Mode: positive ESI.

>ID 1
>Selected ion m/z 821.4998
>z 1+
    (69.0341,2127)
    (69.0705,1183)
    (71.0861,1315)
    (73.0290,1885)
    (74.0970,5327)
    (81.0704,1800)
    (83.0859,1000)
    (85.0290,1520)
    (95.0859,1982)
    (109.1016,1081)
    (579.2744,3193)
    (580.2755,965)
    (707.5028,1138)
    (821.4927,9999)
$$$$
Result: Small ions: 109.1016 C8H13+, 95.0859 C7H11+, 85.0290 C4H5O2+, 83.0859 C6H11+, 81.0704 C6H9+, 74.0970 C4H12N+. tR 768 s.

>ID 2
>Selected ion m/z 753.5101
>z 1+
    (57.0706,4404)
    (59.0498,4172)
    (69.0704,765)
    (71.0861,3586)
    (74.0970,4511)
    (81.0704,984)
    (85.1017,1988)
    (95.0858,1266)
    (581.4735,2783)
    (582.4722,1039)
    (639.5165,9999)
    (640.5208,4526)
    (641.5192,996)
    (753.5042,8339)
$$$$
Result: Small ions: 95.0858 C7H11+, 85.1017 C6H13+, 81.0704 C6H9+, 69.0704 C5H9+. tR 771 s.

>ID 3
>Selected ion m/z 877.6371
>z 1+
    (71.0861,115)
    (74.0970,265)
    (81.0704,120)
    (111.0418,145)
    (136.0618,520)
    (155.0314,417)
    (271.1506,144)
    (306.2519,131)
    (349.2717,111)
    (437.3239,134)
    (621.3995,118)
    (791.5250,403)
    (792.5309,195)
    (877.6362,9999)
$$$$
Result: Ion formula probably C49H90NaO11+. Likely class: Benzene and substituted derivatives. Another ion of the same compound would help confirm this. tR 764 s.
Peak assignments: 71.0861 C5H11+; 81.0704 C6H9+; 111.0418 C4H8NaO2+; 155.0314 C5H8NaO4+; 349.2717 C20H38NaO3+; 437.3239 C24H46NaO5+; 621.3995 C33H58NaO9+; 877.6362 C49H90NaO11+ (precursor)

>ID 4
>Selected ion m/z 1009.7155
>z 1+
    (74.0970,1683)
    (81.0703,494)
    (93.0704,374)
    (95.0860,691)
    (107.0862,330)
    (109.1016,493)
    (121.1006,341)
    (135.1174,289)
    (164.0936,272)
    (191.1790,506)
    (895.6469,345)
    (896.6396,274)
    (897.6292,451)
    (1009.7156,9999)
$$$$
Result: Small ions: 164.0936 C7H10N5+, 109.1016 C8H13+, 95.0860 C7H11+, 93.0704 C7H9+, 81.0703 C6H9+, 74.0970 C4H12N+. tR 764 s.

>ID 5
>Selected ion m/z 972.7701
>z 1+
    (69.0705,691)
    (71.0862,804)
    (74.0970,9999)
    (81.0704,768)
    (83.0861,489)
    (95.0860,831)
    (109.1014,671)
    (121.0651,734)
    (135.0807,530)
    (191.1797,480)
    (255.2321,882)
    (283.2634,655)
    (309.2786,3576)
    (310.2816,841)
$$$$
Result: Small ions: 135.0807 C9H11O+, 121.0651 C8H9O+, 109.1014 C8H13+, 95.0860 C7H11+, 81.0704 C6H9+. tR 757 s.

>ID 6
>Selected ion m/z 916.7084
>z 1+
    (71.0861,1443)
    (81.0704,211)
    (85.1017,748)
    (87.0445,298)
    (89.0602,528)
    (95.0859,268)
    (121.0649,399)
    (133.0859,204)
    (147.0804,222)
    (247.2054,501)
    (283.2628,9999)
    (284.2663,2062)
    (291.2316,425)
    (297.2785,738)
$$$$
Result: Small ions: 89.0602 C4H9O2+, 85.1017 C6H13+. tR 762 s.

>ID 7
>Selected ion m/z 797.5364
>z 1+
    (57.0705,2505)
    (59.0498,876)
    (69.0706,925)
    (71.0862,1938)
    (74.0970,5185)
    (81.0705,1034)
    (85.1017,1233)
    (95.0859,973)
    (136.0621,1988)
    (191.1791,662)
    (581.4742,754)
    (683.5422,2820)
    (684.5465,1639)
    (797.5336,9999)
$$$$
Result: Small ions: 95.0859 C7H11+, 85.1017 C6H13+. tR 770 s.

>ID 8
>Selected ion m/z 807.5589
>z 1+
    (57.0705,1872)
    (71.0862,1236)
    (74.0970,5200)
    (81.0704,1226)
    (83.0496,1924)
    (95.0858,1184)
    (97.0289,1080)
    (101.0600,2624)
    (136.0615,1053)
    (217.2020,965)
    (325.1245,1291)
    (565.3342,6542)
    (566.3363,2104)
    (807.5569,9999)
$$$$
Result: Small ions: 101.0600 C5H9O2+, 97.0289 C5H5O2+, 95.0858 C7H11+, 83.0496 C5H7O+, 81.0704 C6H9+. tR 763 s.

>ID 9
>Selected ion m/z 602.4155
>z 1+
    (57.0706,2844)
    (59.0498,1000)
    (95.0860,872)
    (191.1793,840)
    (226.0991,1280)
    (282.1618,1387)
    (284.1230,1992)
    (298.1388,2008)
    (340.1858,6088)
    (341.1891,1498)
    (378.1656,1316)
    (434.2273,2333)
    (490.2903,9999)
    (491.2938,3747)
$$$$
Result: Small ions: 95.0860 C7H11+. tR 759 s.

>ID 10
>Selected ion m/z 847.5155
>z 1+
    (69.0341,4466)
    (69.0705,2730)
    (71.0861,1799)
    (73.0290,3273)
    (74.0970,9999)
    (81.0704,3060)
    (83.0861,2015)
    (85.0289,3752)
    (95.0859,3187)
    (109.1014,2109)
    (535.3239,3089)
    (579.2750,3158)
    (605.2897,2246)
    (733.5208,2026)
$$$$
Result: Small ions: 109.1014 C8H13+, 95.0859 C7H11+, 85.0289 C4H5O2+, 83.0861 C6H11+, 81.0704 C6H9+, 71.0861 C5H11+. tR 769 s.

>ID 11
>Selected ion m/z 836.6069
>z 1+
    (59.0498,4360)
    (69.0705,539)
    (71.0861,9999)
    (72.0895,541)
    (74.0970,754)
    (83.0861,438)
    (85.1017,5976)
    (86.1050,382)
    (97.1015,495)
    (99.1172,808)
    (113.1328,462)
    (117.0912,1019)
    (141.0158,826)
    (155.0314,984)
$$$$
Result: Small ions: 117.0912 C6H13O2+, 99.1172 C7H15+, 85.1017 C6H13+. tR 759 s.

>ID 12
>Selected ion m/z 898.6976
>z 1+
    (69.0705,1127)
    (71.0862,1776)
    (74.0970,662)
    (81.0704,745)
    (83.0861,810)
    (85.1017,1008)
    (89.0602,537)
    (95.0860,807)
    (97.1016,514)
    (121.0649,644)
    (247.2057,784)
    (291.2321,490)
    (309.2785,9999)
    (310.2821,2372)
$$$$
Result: Small ions: 121.0649 C8H9O+, 97.1016 C7H13+, 95.0860 C7H11+, 89.0602 C4H9O2+, 85.1017 C6H13+, 83.0861 C6H11+, 81.0704 C6H9+. tR 761 s.

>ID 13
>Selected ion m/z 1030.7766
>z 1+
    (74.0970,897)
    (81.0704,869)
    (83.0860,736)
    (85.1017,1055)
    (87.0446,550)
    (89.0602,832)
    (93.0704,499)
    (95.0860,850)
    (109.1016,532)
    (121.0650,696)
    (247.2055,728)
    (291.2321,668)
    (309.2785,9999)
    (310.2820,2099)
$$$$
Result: Small ions: 121.0650 C8H9O+, 109.1016 C8H13+, 95.0860 C7H11+, 89.0602 C4H9O2+, 87.0446 C4H7O2+, 85.1017 C6H13+, 83.0860 C6H11+, 81.0704 C6H9+. tR 757 s.

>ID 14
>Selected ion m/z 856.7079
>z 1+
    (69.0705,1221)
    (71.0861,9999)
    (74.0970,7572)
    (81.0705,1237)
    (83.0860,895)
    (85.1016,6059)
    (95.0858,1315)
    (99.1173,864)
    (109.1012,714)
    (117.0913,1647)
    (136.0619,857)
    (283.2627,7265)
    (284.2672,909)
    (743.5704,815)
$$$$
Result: Small ions: 117.0913 C6H13O2+, 109.1012 C8H13+, 99.1173 C7H15+, 95.0858 C7H11+, 85.1016 C6H13+, 83.0860 C6H11+, 74.0970 C4H12N+, 71.0861 C5H11+. tR 763 s.

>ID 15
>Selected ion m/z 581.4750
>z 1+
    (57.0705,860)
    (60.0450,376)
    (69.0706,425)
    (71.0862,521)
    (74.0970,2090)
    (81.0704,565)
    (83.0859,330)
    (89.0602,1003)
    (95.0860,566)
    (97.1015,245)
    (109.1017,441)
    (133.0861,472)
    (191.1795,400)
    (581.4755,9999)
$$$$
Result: Small ions: 109.1017 C8H13+, 97.1015 C7H13+, 95.0860 C7H11+, 89.0602 C4H9O2+, 83.0859 C6H11+, 81.0704 C6H9+. Often a marker: 89.0602 (polyethylene glycol unit); isomers are possible. tR 759 s.

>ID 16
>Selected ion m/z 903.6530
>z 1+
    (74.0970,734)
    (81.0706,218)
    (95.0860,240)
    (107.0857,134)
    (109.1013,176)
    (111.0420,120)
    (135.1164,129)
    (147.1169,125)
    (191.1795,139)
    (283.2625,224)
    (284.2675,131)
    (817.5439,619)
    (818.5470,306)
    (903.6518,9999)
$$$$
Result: Small ions: 109.1013 C8H13+, 107.0857 C8H11+, 95.0860 C7H11+. tR 767 s.

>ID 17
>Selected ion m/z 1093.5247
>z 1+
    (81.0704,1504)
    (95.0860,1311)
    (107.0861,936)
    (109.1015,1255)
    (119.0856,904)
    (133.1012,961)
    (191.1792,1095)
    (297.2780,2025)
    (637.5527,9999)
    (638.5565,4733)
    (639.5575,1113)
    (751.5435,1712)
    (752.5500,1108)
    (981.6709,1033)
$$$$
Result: Small ions: 119.0856 C9H11+, 109.1015 C8H13+, 107.0861 C8H11+, 95.0860 C7H11+, 81.0704 C6H9+. tR 767 s.

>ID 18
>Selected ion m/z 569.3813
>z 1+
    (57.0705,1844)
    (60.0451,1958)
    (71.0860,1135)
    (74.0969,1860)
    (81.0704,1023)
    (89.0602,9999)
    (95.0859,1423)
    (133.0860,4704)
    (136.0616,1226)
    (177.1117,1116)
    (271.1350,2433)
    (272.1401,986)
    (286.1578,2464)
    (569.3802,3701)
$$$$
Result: Tentatively Tris(2-ethylhexyl)trimellitate, CCCCC(CC)COC(=O)c1ccc(C(=O)OCC(CC)CCCC)c(C(=O)OCC(CC)CCCC)c1 or a related isomer (C33H54O6, [M+Na]+). This spectrum alone may not be enough to confirm it. tR 758 s.
Peak assignments: 57.0705 C4H9+; 71.0860 C5H11+; 81.0704 C6H9+; 95.0859 C7H11+; 569.3802 C33H54NaO6+ (precursor)
Structure candidates for C33H54O6 [M+Na]+, most likely first: Tris(2-ethylhexyl)trimellitate, CCCCC(CC)COC(=O)c1ccc(C(=O)OCC(CC)CCCC)c(C(=O)OCC(CC)CCCC)c1 14%; trioctyl benzene-1,2,4-tricarboxylate, CCCCCCCCOC(=O)c1ccc(C(=O)OCCCCCCCC)c(C(=O)OCCCCCCCC)c1 11%; tris(6-methylheptyl) benzene-1,3,5-tricarboxylate, CC(C)CCCCCOC(=O)c1cc(C(=O)OCCCCCC(C)C)cc(C(=O)OCCCCCC(C)C)c1 4%; tris(2-ethylhexyl) benzene-1,3,5-tricarboxylate, CCCCC(CC)COC(=O)c1cc(C(=O)OCC(CC)CCCC)cc(C(=O)OCC(CC)CCCC)c1 3%; other 68%

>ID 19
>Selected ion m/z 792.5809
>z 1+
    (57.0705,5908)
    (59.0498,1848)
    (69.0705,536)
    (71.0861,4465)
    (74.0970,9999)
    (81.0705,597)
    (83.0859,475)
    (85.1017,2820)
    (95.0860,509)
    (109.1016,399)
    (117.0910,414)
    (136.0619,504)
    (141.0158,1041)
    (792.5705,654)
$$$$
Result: Small ions: 95.0860 C7H11+, 85.1017 C6H13+. tR 771 s.

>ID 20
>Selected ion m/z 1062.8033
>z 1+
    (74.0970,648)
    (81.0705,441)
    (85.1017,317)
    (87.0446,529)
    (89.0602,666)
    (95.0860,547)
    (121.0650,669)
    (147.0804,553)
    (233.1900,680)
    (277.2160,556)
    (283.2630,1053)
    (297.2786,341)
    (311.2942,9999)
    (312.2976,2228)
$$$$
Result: Small ions: 121.0650 C8H9O+, 95.0860 C7H11+, 89.0602 C4H9O2+, 87.0446 C4H7O2+. tR 772 s.

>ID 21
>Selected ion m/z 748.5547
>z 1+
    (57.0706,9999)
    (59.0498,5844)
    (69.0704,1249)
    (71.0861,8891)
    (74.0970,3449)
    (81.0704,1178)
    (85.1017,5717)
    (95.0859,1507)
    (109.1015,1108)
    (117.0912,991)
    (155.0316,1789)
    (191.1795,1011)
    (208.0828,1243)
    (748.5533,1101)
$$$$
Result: Small ions: 117.0912 C6H13O2+, 109.1015 C8H13+, 95.0859 C7H11+, 85.1017 C6H13+, 81.0704 C6H9+, 69.0704 C5H9+. tR 771 s.

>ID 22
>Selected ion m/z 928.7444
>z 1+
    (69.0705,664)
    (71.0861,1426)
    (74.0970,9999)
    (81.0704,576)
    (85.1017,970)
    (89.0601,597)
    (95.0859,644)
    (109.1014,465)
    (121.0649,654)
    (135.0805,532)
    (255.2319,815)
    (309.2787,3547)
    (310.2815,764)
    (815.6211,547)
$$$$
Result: Small ions: 135.0805 C9H11O+, 121.0649 C8H9O+, 95.0859 C7H11+, 89.0601 C4H9O2+, 85.1017 C6H13+, 81.0704 C6H9+. tR 762 s.

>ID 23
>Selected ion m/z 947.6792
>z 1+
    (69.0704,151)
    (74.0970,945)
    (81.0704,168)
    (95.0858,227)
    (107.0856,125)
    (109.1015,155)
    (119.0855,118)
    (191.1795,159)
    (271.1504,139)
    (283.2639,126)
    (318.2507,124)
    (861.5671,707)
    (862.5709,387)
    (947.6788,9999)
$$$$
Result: Small ions: 119.0855 C9H11+, 109.1015 C8H13+, 107.0856 C8H11+, 95.0858 C7H11+, 81.0704 C6H9+, 74.0970 C4H12N+, 69.0704 C5H9+. tR 762 s.

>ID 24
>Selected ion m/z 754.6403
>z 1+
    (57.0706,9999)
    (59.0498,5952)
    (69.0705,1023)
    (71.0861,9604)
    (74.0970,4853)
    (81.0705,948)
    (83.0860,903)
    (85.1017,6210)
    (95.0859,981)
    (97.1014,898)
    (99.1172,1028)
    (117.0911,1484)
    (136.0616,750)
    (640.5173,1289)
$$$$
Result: Ion formula probably C41H88NO10+. This scan alone may not settle the call. tR 756 s.
Peak assignments: 57.0706 C4H9+; 59.0498 C3H7O+; 69.0705 C5H9+; 71.0861 C5H11+; 81.0705 C6H9+; 83.0860 C6H11+; 85.1017 C6H13+; 95.0859 C7H11+; 97.1014 C7H13+; 99.1172 C7H15+; 117.0911 C6H13O2+

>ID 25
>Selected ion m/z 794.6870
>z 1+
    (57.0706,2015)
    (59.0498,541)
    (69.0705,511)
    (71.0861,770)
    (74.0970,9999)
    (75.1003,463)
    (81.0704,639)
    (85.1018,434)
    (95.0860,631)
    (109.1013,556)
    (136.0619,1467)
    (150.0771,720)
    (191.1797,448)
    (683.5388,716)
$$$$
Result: Small ions: 109.1013 C8H13+, 95.0860 C7H11+, 81.0704 C6H9+. tR 772 s.

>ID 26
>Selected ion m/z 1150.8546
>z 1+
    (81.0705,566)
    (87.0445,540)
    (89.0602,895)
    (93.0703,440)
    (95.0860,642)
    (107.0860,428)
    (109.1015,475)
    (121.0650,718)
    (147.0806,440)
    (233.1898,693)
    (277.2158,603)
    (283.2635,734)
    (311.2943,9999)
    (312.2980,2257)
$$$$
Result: Small ions: 121.0650 C8H9O+, 95.0860 C7H11+, 89.0602 C4H9O2+, 87.0445 C4H7O2+. tR 766 s.

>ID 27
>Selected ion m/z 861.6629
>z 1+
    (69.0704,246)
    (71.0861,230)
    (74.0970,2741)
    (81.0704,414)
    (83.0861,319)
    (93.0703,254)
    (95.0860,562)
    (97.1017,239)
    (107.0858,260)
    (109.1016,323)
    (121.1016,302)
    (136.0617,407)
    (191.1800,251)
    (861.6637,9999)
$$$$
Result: Small ions: 109.1016 C8H13+, 107.0858 C8H11+, 97.1017 C7H13+, 95.0860 C7H11+, 93.0703 C7H9+, 81.0704 C6H9+, 74.0970 C4H12N+, 69.0704 C5H9+. tR 763 s.

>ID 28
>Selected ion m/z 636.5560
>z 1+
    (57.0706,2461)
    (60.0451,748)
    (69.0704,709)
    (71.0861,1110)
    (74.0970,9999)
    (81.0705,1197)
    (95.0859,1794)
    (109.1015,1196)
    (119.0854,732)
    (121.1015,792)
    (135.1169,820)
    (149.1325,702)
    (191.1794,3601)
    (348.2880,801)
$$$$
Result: Small ions: 149.1325 C11H17+, 119.0854 C9H11+, 109.1015 C8H13+, 95.0859 C7H11+, 69.0704 C5H9+. tR 770 s.

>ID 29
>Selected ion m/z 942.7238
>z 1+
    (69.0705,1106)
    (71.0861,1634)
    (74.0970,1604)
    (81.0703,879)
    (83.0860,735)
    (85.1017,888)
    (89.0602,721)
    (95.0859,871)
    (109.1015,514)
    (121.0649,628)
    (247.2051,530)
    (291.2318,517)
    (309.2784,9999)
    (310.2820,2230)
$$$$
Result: Small ions: 121.0649 C8H9O+, 109.1015 C8H13+, 95.0859 C7H11+, 89.0602 C4H9O2+, 85.1017 C6H13+, 83.0860 C6H11+, 81.0703 C6H9+, 74.0970 C4H12N+. tR 767 s.

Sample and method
Source given for the study: environmental samples
MS platform: Q Exactive HF
Preparation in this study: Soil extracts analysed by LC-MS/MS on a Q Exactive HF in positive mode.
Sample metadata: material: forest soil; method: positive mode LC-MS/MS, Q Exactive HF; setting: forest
Title: Tuebingen Forest Soil Meta-Metabolome
Keywords: Soil, Meta-Metabolome
